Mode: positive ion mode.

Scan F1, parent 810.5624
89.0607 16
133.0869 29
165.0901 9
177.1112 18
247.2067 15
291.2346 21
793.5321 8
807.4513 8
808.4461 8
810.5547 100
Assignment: Tentative composition C41H80NO14+. This scan alone may not settle the call. Retention 381 s.

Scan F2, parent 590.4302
87.0462 11
89.0596 27
121.0674 14
133.0867 31
177.1122 14
247.2076 21
291.2323 33 "C19H31O2+"
573.3972 34 "C31H57O9+ (NH3 lost)"
574.3979 21
590.4289 100 "C31H60NO9+ (precursor)"
Assignment: Tentative composition C31H60NO9+. Estimated probability 0.79. Retention 382 s.

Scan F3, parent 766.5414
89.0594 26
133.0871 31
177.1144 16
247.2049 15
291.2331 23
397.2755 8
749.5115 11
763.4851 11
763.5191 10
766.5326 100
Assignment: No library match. No formula scored well. Neutral losses: NH3 to 749.5115. Small ions: 89.0594 C4H9O2+. Possible markers: 89.0594 (polyethylene glycol unit). Retention 382 s.

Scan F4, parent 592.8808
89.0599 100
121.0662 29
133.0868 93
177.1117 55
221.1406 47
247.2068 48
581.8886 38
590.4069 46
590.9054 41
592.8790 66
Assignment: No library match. No formula scored well. Small ions: 89.0599 C4H9O2+. Possible markers: 89.0599 (polyethylene glycol unit). Retention 374 s.

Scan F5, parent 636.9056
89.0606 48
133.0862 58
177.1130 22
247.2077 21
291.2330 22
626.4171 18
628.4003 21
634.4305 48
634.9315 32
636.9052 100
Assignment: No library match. No formula scored well. Retention 375 s.

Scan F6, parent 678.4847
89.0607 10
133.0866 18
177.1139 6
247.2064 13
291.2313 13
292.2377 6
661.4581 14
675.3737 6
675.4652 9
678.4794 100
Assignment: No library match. No formula scored well. Neutral losses: NH3 to 661.4581. Retention 381 s.

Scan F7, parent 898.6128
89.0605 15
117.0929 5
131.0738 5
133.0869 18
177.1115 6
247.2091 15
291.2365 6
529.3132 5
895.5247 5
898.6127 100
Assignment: Tentative composition C45H88NO16+. This scan alone may not settle the call. Retention 379 s.

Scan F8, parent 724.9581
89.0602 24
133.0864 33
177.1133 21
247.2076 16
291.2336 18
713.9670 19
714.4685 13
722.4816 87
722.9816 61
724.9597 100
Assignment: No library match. No formula scored well. Small ions: 89.0602 C4H9O2+. Possible markers: 89.0602 (polyethylene glycol unit). Retention 373 s.

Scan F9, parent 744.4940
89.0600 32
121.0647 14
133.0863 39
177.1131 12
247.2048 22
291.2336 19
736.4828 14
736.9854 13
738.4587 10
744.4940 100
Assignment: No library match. No formula scored well. Small ions: 89.0600 C4H9O2+. Possible markers: 89.0600 (polyethylene glycol unit). Retention 372 s.

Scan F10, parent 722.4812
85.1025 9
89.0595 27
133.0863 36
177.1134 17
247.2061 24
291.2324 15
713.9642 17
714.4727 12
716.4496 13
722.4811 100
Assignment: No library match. No formula scored well. Small ions: 89.0595 C4H9O2+. Possible markers: 89.0595 (polyethylene glycol unit). Retention 373 s.

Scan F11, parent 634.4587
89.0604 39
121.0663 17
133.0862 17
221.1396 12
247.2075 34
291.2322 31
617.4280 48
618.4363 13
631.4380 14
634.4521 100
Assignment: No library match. No formula scored well. Small ions: 89.0604 C4H9O2+. Possible markers: 89.0604 (polyethylene glycol unit). Retention 382 s.

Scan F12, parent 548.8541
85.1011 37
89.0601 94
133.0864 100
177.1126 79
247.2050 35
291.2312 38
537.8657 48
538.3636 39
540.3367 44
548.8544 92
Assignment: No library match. No formula scored well. Small ions: 89.0601 C4H9O2+, 85.1011 C6H13+. Possible markers: 89.0601 (polyethylene glycol unit). Retention 376 s.

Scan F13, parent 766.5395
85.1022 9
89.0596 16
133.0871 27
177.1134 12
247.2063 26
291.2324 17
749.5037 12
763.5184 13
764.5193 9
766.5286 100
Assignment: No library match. No formula scored well. Small ions: 89.0596 C4H9O2+. Possible markers: 89.0596 (polyethylene glycol unit). Retention 380 s.

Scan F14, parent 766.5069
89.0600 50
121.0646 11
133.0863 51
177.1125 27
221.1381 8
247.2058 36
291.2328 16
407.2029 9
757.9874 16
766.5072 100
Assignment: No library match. No formula scored well. Small ions: 89.0600 C4H9O2+. Possible markers: 89.0600 (polyethylene glycol unit). Retention 370 s.

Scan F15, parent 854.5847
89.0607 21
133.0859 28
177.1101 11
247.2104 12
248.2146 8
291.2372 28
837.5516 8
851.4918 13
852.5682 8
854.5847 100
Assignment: Tentative composition C43H84NO15+. Retention 380 s.

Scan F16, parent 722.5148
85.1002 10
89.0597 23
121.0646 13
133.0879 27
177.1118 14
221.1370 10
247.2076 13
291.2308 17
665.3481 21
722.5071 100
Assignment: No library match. No formula scored well. Small ions: 89.0597 C4H9O2+, 85.1002 C6H13+. Possible markers: 89.0597 (polyethylene glycol unit). Retention 383 s.

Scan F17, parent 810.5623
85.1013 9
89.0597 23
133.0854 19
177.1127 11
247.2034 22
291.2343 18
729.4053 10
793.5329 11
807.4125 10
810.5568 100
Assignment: Tentative composition C41H80NO14+. This scan alone may not settle the call. Retention 379 s.

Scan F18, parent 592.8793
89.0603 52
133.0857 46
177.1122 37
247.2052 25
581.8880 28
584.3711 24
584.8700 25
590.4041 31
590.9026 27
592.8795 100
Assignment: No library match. No formula scored well. Small ions: 89.0603 C4H9O2+. Possible markers: 89.0603 (polyethylene glycol unit). Retention 375 s.

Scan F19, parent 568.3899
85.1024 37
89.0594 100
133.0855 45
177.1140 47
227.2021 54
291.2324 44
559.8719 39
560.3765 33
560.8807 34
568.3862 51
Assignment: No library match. No formula scored well. Small ions: 89.0594 C4H9O2+. Possible markers: 89.0594 (polyethylene glycol unit). Retention 376 s.

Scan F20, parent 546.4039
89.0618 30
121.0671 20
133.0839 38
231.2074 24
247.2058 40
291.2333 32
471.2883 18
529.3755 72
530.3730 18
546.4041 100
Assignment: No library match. No formula scored well. Neutral losses: NH3 to 529.3755. Retention 383 s.

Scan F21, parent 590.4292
85.1020 5 "C6H13+"
89.0606 11
121.0647 7 "C8H9O+"
133.0859 18
177.1134 10
247.2069 8
291.2341 11
573.4000 37 "C31H57O9+ (NH3 lost)"
574.3989 9
590.4263 100 "C31H60NO9+ (precursor)"
Assignment: The ion is C31H60NO9+. This scan alone may not settle the call. Estimated probability 0.95. Retention 383 s.

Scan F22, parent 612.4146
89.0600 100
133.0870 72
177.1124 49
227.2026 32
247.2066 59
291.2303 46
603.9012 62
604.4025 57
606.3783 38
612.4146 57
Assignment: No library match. No formula scored well. Small ions: 89.0600 C4H9O2+. Possible markers: 89.0600 (polyethylene glycol unit). Retention 375 s.

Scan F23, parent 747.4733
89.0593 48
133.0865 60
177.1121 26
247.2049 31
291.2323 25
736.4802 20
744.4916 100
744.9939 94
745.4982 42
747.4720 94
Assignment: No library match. No formula scored well. Small ions: 89.0593 C4H9O2+. Possible markers: 89.0593 (polyethylene glycol unit). Retention 372 s.

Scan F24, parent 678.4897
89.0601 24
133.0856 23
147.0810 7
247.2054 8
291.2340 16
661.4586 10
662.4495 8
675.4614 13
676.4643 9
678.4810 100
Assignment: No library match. No formula scored well. Small ions: 89.0601 C4H9O2+. Possible markers: 89.0601 (polyethylene glycol unit). Retention 381 s.

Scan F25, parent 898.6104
87.0452 6
89.0590 12 "C4H9O2+"
133.0865 35
134.0890 5
147.0822 5
247.2063 14 "C17H27O+"
291.2347 8
817.4550 6
895.6024 5
898.6094 100 "C45H88NO16+ (precursor)"
Assignment: Likely formula C45H84O16 ([M+NH4]+, ion C45H88NO16+). Estimated probability 0.75. Retention 378 s.
Structure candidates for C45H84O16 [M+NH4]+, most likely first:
- 0.44 CCCCCCCCCc1ccc(OCCOCCOCCOCCOCCOCCOCCOCCOCCOCCOCCOCCOCCOCCOCCO)cc1
- 0.06 CCCCCCCCCc1ccccc1OCCOCCOCCOCCOCCOCCOCCOCCOCCOCCOCCOCCOCCOCCOCCO
- 0.50 not listed

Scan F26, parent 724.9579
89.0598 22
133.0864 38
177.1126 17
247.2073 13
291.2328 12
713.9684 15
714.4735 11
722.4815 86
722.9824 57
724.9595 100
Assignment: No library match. No formula scored well. Small ions: 89.0598 C4H9O2+. Possible markers: 89.0598 (polyethylene glycol unit). Retention 372 s.

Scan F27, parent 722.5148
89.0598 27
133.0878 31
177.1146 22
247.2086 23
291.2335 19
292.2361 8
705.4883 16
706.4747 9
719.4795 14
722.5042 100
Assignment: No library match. No formula scored well. Neutral losses: NH3 to 705.4883. Small ions: 89.0598 C4H9O2+. Possible markers: 89.0598 (polyethylene glycol unit). Retention 381 s.

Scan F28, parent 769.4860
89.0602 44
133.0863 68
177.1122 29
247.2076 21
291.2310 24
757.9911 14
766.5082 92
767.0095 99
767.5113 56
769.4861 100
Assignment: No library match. No formula scored well. Small ions: 89.0602 C4H9O2+. Possible markers: 89.0602 (polyethylene glycol unit). Retention 372 s.

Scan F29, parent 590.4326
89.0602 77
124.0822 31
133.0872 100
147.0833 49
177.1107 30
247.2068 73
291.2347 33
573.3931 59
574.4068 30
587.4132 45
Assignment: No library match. No formula scored well. Small ions: 89.0602 C4H9O2+. Possible markers: 89.0602 (polyethylene glycol unit). Retention 382 s.

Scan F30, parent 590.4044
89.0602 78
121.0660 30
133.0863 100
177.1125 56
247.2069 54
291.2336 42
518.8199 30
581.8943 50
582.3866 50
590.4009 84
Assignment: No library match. No formula scored well. Small ions: 89.0602 C4H9O2+. Possible markers: 89.0602 (polyethylene glycol unit). Retention 376 s.

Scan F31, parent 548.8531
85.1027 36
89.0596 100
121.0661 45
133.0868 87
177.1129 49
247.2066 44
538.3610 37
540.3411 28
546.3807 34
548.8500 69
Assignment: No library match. No formula scored well. Small ions: 89.0596 C4H9O2+. Possible markers: 89.0596 (polyethylene glycol unit). Retention 376 s.

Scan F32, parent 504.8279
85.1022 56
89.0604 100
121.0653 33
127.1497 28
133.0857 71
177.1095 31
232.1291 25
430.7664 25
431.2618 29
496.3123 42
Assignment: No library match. No formula scored well. Small ions: 121.0653 C8H9O+, 89.0604 C4H9O2+. Possible markers: 89.0604 (polyethylene glycol unit). Retention 377 s.

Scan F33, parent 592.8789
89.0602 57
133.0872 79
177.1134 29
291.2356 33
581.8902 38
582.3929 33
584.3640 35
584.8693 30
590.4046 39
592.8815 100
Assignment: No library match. No formula scored well. Small ions: 89.0602 C4H9O2+. Possible markers: 89.0602 (polyethylene glycol unit). Retention 375 s.

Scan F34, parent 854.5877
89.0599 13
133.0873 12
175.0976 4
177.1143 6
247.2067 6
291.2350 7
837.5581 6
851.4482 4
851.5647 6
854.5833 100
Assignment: Tentative composition C43H84NO15+. This scan alone may not settle the call. Retention 379 s.

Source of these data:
Species: Homo sapiens
Mass spectrometer: maXis impact HD
Material: stool (fecal swab)
Method: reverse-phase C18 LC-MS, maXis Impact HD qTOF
Extract: 90% ethanol-water
Study: American Gut Phase 1 - Metabolomics
MassIVE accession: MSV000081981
